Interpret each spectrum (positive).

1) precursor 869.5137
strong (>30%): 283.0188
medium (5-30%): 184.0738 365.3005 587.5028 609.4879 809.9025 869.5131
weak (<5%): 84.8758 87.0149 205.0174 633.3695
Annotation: A weak lead: PI 35:3, C44H79O13P, [M+Na]+. Confidence 0.51. Elutes at 428 s. Energy setting: 22.5.

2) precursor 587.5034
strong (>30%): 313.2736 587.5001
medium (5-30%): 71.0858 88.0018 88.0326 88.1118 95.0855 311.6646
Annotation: Small ions: 95.0855 C7H11+, 88.1118 C5H14N+, 71.0858 C5H11+. No confident formula. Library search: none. Elutes at 428 s. Energy setting: 22.5.

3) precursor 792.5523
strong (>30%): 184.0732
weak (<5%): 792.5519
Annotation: Tentative composition C45H79NO8P+. Confidence 0.81. Elutes at 429 s. Energy setting: 22.5.

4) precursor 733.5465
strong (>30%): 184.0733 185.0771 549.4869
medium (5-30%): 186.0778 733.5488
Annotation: A weak lead: PC 29:0, C37H74NO8P, [M+CH3CN+H]+. This ion alone may not settle the call. Confidence 0.57. Elutes at 429 s. Energy setting: 22.5.

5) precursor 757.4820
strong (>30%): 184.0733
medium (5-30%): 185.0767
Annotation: Ion formula C38H72NNaO10P+; adduct and structure open. The selected precursor is its M+1 isotope peak. Confidence 0.93. The spectrum may be mixed. Elutes at 430 s. Energy setting: 22.5.

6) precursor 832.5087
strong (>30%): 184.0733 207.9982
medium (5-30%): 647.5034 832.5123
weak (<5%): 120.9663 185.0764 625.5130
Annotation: Tentative composition C44H76NNaO10P+. Confidence 0.64. Elutes at 430 s. Energy setting: 22.5.

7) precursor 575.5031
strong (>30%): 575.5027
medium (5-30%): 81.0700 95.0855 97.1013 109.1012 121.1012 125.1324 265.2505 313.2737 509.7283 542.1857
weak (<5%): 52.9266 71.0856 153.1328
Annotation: Tentative composition C37H67O4+. Elutes at 430 s. Energy setting: 22.5.

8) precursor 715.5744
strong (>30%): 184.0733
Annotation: Likely the lipid SM 35:2;O2 (C40H79N2O6P, [M+H]+). Confidence 0.84. Elutes at 431 s. Energy setting: 22.5.

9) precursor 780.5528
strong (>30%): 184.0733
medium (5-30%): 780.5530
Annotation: Likely the lipid PC 36:5 (C44H78NO8P, [M+H]+). Confidence 0.84. Elutes at 435 s. Energy setting: 22.5.

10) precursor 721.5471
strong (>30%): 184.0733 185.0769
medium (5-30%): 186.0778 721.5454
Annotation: A weak lead: PC 30:1, C38H74NO8P, [M+NH4]+. This ion alone may not settle the call. Confidence 0.54. The spectrum may be mixed. Elutes at 435 s. Energy setting: 22.5.

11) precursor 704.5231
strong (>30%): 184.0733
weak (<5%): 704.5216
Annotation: Lipid PC 30:1 (C38H74NO8P, [M+H]+); chains and positions are not fixed. A better scan would help confirm this. Confidence 0.91. Elutes at 436 s. Energy setting: 22.5.

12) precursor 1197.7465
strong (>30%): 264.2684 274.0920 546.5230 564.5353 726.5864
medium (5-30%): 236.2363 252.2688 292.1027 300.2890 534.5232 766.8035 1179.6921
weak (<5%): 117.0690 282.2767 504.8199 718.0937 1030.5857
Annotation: Ion formula C59H109N2O22+; adduct and structure open. Much of the strong signal is not assigned to this ion. Elutes at 436 s. Energy setting: 22.5.

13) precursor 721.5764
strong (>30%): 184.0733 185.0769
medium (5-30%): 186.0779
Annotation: Likely the lipid SM 34:1;O3 (C39H79N2O7P, [M+H]+). The selected precursor is its M+2 isotope peak. Confidence 0.80. The spectrum may be mixed. Elutes at 436 s. Energy setting: 22.5.

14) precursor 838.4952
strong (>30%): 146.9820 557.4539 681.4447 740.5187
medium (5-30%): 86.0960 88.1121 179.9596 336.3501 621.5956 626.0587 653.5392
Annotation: Losses from the precursor: H3PO4 to 740.5187. Small ions: 88.1121 C5H14N+, 86.0960 C5H12N+. No confident formula. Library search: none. Elutes at 437 s. Energy setting: 22.5.

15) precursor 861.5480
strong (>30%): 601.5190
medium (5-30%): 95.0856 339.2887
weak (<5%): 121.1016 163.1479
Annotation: Ion C45H82O13P+, likely [M+H]+ of C45H81O13P; structure open. Confidence 0.89. Elutes at 438 s. Energy setting: 22.5.

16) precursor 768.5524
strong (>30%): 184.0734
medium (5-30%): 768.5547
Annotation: Ion C43H79NO8P+, likely [M+H]+ of C43H78NO8P; structure open. Confidence 0.83. Elutes at 439 s. Energy setting: 22.5.

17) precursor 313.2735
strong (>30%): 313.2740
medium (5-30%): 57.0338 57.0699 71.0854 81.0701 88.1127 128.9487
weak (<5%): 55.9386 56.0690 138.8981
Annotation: Fragments: 81.0701 C6H9+, 71.0854 C5H11+, 57.0699 C4H9+, 57.0338 C3H5O+. Ion formula C19H37O3+; adduct and structure open. Confidence 0.99. Elutes at 442 s. Energy setting: 22.5.

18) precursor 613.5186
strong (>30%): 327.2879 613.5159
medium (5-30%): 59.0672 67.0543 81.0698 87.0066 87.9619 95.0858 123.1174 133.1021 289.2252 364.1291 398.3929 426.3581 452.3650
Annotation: Fragment formulas: 327.2879 C20H39O3+, 95.0858 C7H11+, 81.0698 C6H9+, 67.0543 C5H7+. Tentative composition C40H69O4+. Confidence 0.56. Elutes at 443 s. Energy setting: 22.5.

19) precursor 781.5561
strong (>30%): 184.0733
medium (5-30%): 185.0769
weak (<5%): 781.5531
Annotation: Likely the lipid PC 36:5 (C44H78NO8P, [M+H]+). The selected precursor is its M+1 isotope peak. Confidence 0.82. Elutes at 443 s. Energy setting: 22.5.

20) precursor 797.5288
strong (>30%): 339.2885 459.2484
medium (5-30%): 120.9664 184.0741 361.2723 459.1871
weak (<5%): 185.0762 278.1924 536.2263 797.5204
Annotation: Tentative composition C42H79NaO10P+. Elutes at 444 s. Energy setting: 22.5.

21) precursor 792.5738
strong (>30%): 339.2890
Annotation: Ion formula C42H83NO10P+; adduct and structure open. A better scan would help confirm this. Confidence 0.97. Elutes at 444 s. Energy setting: 22.5.

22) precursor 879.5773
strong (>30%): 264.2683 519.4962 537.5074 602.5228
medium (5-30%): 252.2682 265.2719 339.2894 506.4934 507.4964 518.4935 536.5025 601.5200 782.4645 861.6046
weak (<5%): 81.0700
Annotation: Ion formula C45H85NO13P+; adduct and structure open. The selected precursor is its M+1 isotope peak. The spectrum may be mixed. Elutes at 445 s. Energy setting: 22.5.

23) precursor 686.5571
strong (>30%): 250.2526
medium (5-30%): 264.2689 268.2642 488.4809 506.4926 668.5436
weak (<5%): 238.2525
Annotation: Losses from the precursor: H2O to 668.5436, C6H12O6 to 506.4926. A weak lead: HexCer 33:1;O2, C39H75NO8, [M+H]+. Confidence 0.54. Elutes at 448 s. Energy setting: 22.5.

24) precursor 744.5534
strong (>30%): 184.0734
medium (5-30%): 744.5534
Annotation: Ion C41H79NO8P+, likely [M+H]+ of C41H78NO8P; structure open. Confidence 0.89. Elutes at 448 s. Energy setting: 22.5.

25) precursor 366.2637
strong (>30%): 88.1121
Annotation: Ion formula C21H36NO4+; adduct and structure open. A better scan would help confirm this. Confidence 0.94. Elutes at 449 s. Energy setting: 22.5.

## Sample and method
Sample origin: Homo sapiens
Acquired on: Thermo Q Exactive Orbitrap
Sample metadata: time: 24 h; strain: HepG2; treatment: desaturase inhibitor; material: HepG2 cells; method: Reversed phase; Acquity CSH C18 (100 x 2.1mm, 1.7um); variable: SDC_i
Title: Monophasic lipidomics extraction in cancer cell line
